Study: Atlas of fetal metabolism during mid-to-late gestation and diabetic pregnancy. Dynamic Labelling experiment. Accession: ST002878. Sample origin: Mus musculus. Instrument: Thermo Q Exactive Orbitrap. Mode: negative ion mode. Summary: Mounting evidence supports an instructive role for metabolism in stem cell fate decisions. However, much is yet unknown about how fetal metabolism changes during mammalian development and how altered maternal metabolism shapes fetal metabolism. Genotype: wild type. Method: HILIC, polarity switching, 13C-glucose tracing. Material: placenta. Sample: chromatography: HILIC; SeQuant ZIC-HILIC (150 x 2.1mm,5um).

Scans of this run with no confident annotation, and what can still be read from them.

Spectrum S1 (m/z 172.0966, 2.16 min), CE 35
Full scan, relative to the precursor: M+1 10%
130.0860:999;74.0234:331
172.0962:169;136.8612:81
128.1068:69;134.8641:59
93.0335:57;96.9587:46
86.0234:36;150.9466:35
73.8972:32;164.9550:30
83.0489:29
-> Tentative composition C8H14NO3-. This ion alone may not settle the call.

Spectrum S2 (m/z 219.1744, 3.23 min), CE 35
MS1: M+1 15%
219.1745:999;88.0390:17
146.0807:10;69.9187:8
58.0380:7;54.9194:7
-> Tentative composition C15H23O-.

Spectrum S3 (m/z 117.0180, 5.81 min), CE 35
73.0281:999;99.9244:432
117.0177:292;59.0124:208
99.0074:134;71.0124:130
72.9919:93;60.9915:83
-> Neutral losses: CO2 to 73.0281. No formula scored well. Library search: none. The spectrum may be mixed.

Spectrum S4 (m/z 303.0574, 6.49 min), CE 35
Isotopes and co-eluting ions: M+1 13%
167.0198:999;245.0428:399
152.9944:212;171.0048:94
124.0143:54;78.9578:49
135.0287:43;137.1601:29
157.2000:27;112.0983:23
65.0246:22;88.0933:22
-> Ranked ion formulas (unconfirmed): C9H11N4O8- 0.83. Top candidate: [M-H]- of C9H12N4O8. If C9H11N4O8-: assigned ions: 245.0428 C8H9N2O7-, 171.0048 C5H3N2O5-, 167.0198 C4H7O7-. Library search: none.

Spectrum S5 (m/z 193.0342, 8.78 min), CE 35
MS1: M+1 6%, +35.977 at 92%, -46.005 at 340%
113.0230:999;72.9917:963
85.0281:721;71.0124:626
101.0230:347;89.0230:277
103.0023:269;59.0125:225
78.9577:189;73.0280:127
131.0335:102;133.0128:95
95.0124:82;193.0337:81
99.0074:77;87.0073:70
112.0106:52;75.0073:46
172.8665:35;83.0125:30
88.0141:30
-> Ion formula C6H9O7-; adduct and structure open. This ion alone may not settle the call.

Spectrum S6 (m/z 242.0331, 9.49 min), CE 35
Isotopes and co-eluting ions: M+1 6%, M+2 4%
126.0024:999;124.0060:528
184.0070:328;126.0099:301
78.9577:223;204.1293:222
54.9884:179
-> Likely iron adduct ion: FeC6H15N2O3Na-.

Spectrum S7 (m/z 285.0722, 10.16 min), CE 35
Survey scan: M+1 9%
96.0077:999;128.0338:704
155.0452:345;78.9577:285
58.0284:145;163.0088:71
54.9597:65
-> Likely formula C11H14N2O7 ([M-H]-, ion C11H13N2O7-).

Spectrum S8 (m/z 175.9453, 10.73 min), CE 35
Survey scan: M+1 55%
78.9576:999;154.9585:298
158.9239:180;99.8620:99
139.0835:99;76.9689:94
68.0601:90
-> Reads as inorganic or metal-containing ion.
